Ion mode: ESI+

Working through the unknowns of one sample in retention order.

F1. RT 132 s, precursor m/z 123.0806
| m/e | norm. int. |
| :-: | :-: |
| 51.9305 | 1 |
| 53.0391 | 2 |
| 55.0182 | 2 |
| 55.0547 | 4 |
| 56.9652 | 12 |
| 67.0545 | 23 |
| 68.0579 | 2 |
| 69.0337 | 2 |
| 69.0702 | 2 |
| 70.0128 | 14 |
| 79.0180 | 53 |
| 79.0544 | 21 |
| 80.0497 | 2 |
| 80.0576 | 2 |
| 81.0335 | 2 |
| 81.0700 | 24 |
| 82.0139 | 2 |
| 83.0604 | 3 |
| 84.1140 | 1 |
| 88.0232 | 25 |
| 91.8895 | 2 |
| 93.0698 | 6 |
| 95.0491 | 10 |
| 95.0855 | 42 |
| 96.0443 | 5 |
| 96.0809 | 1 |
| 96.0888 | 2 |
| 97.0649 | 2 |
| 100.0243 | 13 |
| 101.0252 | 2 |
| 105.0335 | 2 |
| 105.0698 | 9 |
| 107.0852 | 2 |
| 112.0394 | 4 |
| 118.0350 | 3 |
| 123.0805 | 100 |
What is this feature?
Likely formula C8H10O ([M+H]+, ion C8H11O+).
Peak assignments: m/z 55.0547 C4H7+ loss of C4H4O | m/z 67.0545 C5H7+ loss of C3H4O | m/z 69.0337 C4H5O+ loss of C4H6 | m/z 79.0180 C5H3O+ loss of C3H8 | m/z 79.0544 C6H7+ loss of C2H4O | m/z 81.0700 C6H9+ loss of C2H2O | m/z 93.0698 C7H9+ loss of CH2O | m/z 95.0491 C6H7O+ loss of C2H4 | m/z 95.0855 C7H11+ loss of CO | m/z 97.0649 C6H9O+ loss of C2H2 | m/z 105.0698 C8H9+ loss of H2O | m/z 123.0805 C8H11O+ (precursor)

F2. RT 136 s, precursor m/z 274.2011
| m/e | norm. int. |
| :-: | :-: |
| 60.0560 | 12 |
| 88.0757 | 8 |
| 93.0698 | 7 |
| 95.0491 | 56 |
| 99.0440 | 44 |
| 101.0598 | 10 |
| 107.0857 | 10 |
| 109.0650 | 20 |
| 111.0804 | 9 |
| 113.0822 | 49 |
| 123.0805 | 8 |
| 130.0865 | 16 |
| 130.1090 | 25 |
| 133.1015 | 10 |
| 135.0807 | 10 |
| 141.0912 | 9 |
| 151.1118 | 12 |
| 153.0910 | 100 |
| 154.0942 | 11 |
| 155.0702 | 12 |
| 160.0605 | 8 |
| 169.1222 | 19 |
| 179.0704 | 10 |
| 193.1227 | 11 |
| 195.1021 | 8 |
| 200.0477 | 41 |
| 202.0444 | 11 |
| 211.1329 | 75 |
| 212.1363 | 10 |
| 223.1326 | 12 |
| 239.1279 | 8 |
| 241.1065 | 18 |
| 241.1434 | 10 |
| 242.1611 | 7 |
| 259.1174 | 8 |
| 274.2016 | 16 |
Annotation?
Ion formula probably C14H28NO4+.

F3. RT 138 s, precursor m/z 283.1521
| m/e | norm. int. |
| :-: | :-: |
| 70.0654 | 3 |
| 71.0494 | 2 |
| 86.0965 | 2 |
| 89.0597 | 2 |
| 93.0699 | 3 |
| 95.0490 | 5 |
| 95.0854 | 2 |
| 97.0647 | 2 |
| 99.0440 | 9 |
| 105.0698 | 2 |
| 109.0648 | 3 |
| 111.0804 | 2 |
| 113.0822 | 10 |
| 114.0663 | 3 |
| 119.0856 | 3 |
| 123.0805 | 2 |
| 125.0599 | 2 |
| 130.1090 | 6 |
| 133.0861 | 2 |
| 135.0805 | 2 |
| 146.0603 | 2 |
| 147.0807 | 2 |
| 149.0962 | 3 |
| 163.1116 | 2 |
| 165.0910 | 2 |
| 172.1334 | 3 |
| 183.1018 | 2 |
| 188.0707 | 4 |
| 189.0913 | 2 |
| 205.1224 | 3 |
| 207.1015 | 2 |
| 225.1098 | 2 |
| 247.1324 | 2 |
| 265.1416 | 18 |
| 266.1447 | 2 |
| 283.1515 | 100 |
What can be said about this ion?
Neutral losses: H2O to 265.1416. Fragments with one fitting formula: 172.1334 C9H18NO2+, 163.1116 C11H15O+, 135.0805 C9H11O+, 133.0861 C6H13O3+, 123.0805 C8H11O+, 119.0856 C9H11+, 114.0663 C4H8N3O+, 113.0822 C4H9N4+, 111.0804 C7H11O+, 109.0648 C7H9O+, 105.0698 C8H9+, 99.0440 C5H7O2+, 97.0647 C6H9O+, 95.0854 C7H11+, 95.0490 C6H7O+, 93.0699 C7H9+, 89.0597 C4H9O2+, 86.0965 C5H12N+, 71.0494 C4H7O+, 70.0654 C4H8N+. Possible markers: 70.0654 (proline immonium). Formula: undetermined. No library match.

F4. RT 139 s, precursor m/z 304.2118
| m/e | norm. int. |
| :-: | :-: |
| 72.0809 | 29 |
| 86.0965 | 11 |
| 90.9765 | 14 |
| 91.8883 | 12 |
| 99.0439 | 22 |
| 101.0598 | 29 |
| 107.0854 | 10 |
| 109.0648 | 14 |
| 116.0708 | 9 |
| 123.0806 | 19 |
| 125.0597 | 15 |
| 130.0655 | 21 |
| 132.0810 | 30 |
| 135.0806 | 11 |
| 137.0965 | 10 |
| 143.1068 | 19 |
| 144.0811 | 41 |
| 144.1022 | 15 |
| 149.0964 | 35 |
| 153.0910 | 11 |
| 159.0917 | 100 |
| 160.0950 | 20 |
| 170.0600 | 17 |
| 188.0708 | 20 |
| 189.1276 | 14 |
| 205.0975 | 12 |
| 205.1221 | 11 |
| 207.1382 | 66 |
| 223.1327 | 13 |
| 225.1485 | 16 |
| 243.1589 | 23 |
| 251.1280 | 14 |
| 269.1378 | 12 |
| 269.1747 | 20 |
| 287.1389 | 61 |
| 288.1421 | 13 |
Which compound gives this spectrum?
Ion formula probably C15H30NO5+. This scan alone may not settle the call.
Peak assignments: m/z 99.0439 C5H7O2+ | m/z 101.0598 C5H9O2+ | m/z 107.0854 C8H11+ loss of C7H19NO5 | m/z 109.0648 C7H9O+ loss of C8H21NO4 | m/z 123.0806 C8H11O+ loss of C7H19NO4 | m/z 125.0597 C7H9O2+ loss of C8H21NO3 | m/z 135.0806 C9H11O+ loss of C6H19NO4 | m/z 137.0965 C9H13O+ loss of C6H17NO4 | m/z 143.1068 C8H15O2+ loss of C7H15NO3 | m/z 149.0964 C10H13O+ loss of C5H17NO4 | m/z 153.0910 C9H13O2+ loss of C6H17NO3 | m/z 189.1276 C13H17O+ loss of C2H13NO4 | m/z 205.1221 C13H17O2+ loss of C2H13NO3 | m/z 207.1382 C13H19O2+ loss of C2H11NO3 | m/z 223.1327 C13H19O3+ loss of C2H11NO2 | m/z 225.1485 C13H21O3+ loss of C2H9NO2 | m/z 243.1589 C13H23O4+ loss of C2H7NO | m/z 269.1747 C15H25O4+ loss of H2O + NH3

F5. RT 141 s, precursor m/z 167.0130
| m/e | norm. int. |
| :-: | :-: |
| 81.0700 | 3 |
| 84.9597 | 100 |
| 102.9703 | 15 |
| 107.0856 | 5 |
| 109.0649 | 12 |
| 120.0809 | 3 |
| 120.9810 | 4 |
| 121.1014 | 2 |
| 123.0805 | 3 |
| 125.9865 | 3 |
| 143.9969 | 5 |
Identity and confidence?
Likely inorganic or metal-containing ion.

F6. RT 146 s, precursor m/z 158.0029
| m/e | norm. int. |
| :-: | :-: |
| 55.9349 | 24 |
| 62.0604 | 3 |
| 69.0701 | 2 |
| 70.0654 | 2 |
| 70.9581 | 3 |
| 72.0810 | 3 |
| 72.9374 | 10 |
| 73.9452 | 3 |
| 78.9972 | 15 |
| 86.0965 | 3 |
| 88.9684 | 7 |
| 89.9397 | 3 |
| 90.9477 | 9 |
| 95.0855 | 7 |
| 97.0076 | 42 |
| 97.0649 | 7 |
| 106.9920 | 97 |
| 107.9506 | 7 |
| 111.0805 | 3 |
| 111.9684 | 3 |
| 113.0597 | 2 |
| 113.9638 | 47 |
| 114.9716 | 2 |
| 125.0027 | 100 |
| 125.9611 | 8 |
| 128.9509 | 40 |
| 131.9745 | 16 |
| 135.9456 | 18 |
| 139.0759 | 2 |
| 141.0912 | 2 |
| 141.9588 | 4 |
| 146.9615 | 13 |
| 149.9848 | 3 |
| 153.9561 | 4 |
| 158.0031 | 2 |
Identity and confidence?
Reads as iron adduct ion (FeC5H10O2+). This scan alone may not settle the call.

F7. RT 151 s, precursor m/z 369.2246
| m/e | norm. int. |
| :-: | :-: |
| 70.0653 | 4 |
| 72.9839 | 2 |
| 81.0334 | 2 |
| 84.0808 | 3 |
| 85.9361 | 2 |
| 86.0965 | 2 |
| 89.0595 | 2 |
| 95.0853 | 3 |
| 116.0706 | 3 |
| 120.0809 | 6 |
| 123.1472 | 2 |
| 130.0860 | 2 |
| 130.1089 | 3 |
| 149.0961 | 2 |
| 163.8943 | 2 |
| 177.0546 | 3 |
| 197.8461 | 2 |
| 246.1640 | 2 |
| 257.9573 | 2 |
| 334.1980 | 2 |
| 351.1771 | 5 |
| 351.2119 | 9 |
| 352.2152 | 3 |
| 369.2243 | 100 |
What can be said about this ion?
Fragments with one fitting formula: 149.0961 C10H13O+, 130.0860 C6H12NO2+, 120.0809 C8H10N+, 116.0706 C5H10NO2+, 95.0853 C7H11+, 89.0595 C4H9O2+, 86.0965 C5H12N+, 84.0808 C5H10N+, 81.0334 C5H5O+, 70.0653 C4H8N+. Possible markers: 120.0809 (phenylalanine immonium), 89.0595 (polyethylene glycol unit), 86.0965 (leucine or isoleucine immonium). Formula: undetermined. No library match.

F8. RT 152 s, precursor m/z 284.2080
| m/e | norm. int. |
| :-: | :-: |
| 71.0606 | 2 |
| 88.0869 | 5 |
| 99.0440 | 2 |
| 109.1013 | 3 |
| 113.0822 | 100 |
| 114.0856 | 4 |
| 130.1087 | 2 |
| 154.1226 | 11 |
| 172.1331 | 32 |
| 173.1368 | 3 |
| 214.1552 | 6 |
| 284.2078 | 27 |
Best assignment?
Fragments with one fitting formula: 113.0822 C4H9N4+. Formula candidates: C13H26N5O2+ 0.37. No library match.

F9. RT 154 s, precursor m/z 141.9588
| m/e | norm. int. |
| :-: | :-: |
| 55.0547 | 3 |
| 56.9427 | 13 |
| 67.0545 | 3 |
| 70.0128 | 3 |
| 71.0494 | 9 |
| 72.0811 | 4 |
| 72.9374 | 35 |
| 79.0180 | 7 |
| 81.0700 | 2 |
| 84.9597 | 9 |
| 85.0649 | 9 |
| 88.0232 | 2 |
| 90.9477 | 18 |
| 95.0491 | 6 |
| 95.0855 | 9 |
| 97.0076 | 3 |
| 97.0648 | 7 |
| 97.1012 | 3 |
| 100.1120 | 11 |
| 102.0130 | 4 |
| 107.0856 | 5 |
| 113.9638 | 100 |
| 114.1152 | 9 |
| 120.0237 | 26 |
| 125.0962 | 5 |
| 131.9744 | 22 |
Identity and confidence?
Likely inorganic or metal-containing ion.

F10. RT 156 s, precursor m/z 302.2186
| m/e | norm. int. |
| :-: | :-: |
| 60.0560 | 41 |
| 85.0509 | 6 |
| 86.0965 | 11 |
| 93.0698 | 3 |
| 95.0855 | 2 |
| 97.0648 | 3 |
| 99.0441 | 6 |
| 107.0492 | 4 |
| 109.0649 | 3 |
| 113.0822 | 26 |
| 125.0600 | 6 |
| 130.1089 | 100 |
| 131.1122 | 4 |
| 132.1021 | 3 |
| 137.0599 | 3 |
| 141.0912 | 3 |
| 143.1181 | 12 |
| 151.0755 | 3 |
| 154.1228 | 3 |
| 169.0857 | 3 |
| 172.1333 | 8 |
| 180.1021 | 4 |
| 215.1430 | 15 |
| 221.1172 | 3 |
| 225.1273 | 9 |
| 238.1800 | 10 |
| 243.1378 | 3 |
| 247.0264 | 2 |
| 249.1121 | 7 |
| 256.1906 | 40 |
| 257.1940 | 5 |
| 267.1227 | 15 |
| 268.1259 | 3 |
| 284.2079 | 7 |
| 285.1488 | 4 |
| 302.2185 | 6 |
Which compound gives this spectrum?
Fragments with one fitting formula: 143.1181 C7H15N2O+, 113.0822 C4H9N4+, 99.0441 C5H7O2+, 86.0965 C5H12N+. Formula: undetermined. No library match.

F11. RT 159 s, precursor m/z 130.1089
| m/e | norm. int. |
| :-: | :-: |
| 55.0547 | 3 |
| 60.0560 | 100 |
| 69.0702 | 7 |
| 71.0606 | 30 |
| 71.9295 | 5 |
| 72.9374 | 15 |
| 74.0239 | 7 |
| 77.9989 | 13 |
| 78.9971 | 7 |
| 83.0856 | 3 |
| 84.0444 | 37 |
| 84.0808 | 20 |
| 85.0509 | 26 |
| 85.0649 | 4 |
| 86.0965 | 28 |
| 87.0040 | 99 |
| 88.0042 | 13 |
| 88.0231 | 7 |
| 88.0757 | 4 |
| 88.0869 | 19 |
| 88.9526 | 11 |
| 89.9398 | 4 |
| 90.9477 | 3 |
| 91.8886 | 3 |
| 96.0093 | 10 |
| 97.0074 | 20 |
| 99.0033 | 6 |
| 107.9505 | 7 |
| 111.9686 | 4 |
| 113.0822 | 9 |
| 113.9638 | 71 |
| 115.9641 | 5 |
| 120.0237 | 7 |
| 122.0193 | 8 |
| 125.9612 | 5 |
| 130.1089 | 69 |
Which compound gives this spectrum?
Likely formula C4H11N5 ([M+H]+, ion C4H12N5+). Much of the strong signal is not assigned to this ion.

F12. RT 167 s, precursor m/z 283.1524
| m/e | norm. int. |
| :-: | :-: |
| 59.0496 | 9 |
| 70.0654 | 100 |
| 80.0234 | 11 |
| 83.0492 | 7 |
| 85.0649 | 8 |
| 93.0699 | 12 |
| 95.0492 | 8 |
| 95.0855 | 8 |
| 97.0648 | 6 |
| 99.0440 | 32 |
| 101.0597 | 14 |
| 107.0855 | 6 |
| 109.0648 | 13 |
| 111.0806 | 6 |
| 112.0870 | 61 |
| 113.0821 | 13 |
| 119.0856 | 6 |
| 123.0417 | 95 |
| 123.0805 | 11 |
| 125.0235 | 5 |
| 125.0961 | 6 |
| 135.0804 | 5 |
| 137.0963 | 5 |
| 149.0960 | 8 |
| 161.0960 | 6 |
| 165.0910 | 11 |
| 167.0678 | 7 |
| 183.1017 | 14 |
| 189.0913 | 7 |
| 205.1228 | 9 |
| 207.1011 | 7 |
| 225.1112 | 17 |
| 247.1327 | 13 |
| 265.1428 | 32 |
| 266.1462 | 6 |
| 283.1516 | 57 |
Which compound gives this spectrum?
Neutral losses: H2O to 265.1428, 2 H2O to 247.1327. Fragments with one fitting formula: 165.0910 C10H13O2+, 149.0960 C10H13O+, 137.0963 C9H13O+, 135.0804 C9H11O+, 125.0961 C8H13O+, 125.0235 C6H5O3+, 123.0805 C8H11O+, 119.0856 C9H11+, 113.0821 C4H9N4+, 112.0870 C5H10N3+, 111.0806 C7H11O+, 109.0648 C7H9O+, 107.0855 C8H11+, 101.0597 C5H9O2+, 99.0440 C5H7O2+, 97.0648 C6H9O+, 95.0855 C7H11+, 95.0492 C6H7O+, 93.0699 C7H9+, 85.0649 C5H9O+, 83.0492 C5H7O+, 70.0654 C4H8N+, 59.0496 C3H7O+. Possible markers: 70.0654 (proline immonium). Formula: undetermined. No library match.

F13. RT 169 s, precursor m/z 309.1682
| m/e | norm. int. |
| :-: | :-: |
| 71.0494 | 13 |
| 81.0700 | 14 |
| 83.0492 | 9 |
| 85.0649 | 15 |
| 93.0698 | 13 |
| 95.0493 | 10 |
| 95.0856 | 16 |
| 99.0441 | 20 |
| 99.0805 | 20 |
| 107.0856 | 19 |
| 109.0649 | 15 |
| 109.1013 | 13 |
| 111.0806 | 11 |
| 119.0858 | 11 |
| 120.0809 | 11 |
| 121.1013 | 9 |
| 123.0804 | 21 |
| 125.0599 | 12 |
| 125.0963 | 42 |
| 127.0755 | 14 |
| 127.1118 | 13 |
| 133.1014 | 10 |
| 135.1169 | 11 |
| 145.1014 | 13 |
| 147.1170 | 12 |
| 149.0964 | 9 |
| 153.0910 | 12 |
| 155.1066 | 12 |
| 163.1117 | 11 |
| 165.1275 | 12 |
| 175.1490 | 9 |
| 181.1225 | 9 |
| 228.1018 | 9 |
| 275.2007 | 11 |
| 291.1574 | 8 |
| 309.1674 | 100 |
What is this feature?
Neutral losses: H2O to 291.1574. Fragments with one fitting formula: 165.1275 C11H17O+, 163.1117 C11H15O+, 155.1066 C9H15O2+, 149.0964 C10H13O+, 147.1170 C11H15+, 145.1014 C11H13+, 135.1169 C10H15+, 133.1014 C10H13+, 127.1118 C8H15O+, 127.0755 C7H11O2+, 125.0963 C8H13O+, 125.0599 C7H9O2+, 123.0804 C8H11O+, 121.1013 C9H13+, 120.0809 C8H10N+, 119.0858 C9H11+, 111.0806 C7H11O+, 109.1013 C8H13+, 109.0649 C7H9O+, 107.0856 C8H11+, 99.0805 C6H11O+, 99.0441 C5H7O2+, 95.0856 C7H11+, 95.0493 C6H7O+, 93.0698 C7H9+, 85.0649 C5H9O+, 83.0492 C5H7O+, 81.0700 C6H9+, 71.0494 C4H7O+. Possible markers: 120.0809 (phenylalanine immonium). Formula: undetermined. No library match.

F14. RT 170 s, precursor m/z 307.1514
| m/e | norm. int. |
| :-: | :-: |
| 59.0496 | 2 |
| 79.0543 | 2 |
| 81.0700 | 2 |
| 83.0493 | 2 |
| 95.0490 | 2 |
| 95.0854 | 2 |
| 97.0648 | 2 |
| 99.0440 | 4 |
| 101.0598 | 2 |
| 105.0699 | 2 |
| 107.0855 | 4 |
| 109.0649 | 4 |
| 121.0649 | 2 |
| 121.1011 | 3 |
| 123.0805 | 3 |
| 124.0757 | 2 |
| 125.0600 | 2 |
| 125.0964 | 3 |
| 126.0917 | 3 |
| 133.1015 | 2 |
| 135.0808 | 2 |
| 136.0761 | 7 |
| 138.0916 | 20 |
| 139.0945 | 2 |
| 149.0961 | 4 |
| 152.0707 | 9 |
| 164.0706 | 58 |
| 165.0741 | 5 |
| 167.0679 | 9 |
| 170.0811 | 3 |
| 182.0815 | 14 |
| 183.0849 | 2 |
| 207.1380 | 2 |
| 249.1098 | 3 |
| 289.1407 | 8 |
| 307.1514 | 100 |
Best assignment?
The ion is C15H24NaO5+. This ion alone may not settle the call.

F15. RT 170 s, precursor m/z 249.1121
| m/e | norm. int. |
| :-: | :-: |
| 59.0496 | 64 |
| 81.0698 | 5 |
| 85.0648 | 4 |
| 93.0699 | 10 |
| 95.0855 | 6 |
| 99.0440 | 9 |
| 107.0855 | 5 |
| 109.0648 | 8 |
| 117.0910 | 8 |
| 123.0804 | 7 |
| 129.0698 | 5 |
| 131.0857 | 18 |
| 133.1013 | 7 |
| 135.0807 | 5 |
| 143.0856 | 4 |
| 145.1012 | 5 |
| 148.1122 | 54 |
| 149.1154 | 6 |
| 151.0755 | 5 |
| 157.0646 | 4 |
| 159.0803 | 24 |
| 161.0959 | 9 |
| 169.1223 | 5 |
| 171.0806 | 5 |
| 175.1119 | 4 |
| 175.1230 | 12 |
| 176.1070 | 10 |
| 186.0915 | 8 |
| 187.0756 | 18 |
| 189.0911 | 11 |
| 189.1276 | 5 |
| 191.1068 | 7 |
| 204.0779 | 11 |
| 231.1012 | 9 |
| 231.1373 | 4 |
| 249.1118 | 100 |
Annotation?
Likely formula C14H16O4 ([M+H]+, ion C14H17O4+).
Peak assignments: m/z 59.0496 C3H7O+ loss of C11H10O3 | m/z 81.0698 C6H9+ loss of C8H8O4 | m/z 85.0648 C5H9O+ loss of C9H8O3 | m/z 93.0699 C7H9+ loss of C7H8O4 | m/z 95.0855 C7H11+ loss of C7H6O4 | m/z 99.0440 C5H7O2+ loss of C9H10O2 | m/z 107.0855 C8H11+ loss of C6H6O4 | m/z 109.0648 C7H9O+ loss of C7H8O3 | m/z 117.0910 C6H13O2+ loss of C8H4O2 | m/z 123.0804 C8H11O+ loss of C6H6O3 | m/z 129.0698 C10H9+ loss of C4H8O4 | m/z 131.0857 C10H11+ loss of C4H6O4 | m/z 133.1013 C10H13+ loss of C4H4O4 | m/z 135.0807 C9H11O+ loss of C5H6O3 | m/z 143.0856 C11H11+ loss of C3H6O4 | m/z 145.1012 C11H13+ loss of C3H4O4 | m/z 151.0755 C9H11O2+ loss of C5H6O2 | m/z 157.0646 C11H9O+ loss of C3H8O3 | m/z 159.0803 C11H11O+ loss of C3H6O3 | m/z 161.0959 C11H13O+ loss of C3H4O3 | m/z 171.0806 C12H11O+ loss of C2H6O3 | m/z 175.1119 C12H15O+ loss of C2H2O3 | m/z 187.0756 C12H11O2+ loss of C2H6O2 | m/z 189.0911 C12H13O2+ loss of C2H4O2 | m/z 191.1068 C12H15O2+ loss of C2H2O2 | m/z 204.0779 C12H12O3+• | m/z 231.1012 C14H15O3+ loss of H2O | m/z 249.1118 C14H17O4+ (precursor)

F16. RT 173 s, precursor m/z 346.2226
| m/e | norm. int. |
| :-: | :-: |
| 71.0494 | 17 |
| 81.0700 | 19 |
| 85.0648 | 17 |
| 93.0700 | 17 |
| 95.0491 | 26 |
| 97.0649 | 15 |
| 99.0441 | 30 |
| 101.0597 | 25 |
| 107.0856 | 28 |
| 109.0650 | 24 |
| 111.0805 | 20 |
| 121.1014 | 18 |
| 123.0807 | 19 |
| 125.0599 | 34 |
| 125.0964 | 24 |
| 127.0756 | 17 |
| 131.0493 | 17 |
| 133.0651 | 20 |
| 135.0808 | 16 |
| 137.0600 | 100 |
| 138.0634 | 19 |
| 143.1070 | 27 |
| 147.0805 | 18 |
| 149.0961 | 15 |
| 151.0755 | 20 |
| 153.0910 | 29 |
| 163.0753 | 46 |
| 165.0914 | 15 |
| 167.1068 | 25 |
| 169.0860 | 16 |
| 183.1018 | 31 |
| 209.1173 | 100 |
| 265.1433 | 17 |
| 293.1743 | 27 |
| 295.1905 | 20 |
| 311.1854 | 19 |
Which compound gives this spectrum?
Likely formula C17H28O6 ([M+NH4]+, ion C17H32NO6+).
Peak assignments: m/z 71.0494 C4H7O+ | m/z 81.0700 C6H9+ | m/z 85.0648 C5H9O+ | m/z 93.0700 C7H9+ | m/z 95.0491 C6H7O+ | m/z 97.0649 C6H9O+ | m/z 99.0441 C5H7O2+ | m/z 101.0597 C5H9O2+ | m/z 107.0856 C8H11+ | m/z 109.0650 C7H9O+ | m/z 111.0805 C7H11O+ | m/z 121.1014 C9H13+ | m/z 123.0807 C8H11O+ | m/z 125.0599 C7H9O2+ | m/z 125.0964 C8H13O+ | m/z 127.0756 C7H11O2+ | m/z 131.0493 C9H7O+ | m/z 133.0651 C9H9O+ | m/z 135.0808 C9H11O+ | m/z 137.0600 C8H9O2+ | m/z 143.1070 C8H15O2+ | m/z 147.0805 C10H11O+ loss of C7H21NO5 | m/z 149.0961 C10H13O+ loss of C7H19NO5 | m/z 151.0755 C9H11O2+ loss of C8H21NO4 | m/z 153.0910 C9H13O2+ loss of C8H19NO4 | m/z 163.0753 C10H11O2+ loss of C7H21NO4 | m/z 165.0914 C10H13O2+ loss of C7H19NO4 | m/z 167.1068 C10H15O2+ loss of C7H17NO4 | m/z 169.0860 C9H13O3+ loss of C8H19NO3 | m/z 183.1018 C10H15O3+ loss of C7H17NO3 | m/z 265.1433 C15H21O4+ loss of C2H11NO2 | m/z 293.1743 C17H25O4+ loss of 2 H2O + NH3 | m/z 311.1854 C17H27O5+ loss of H2O + NH3
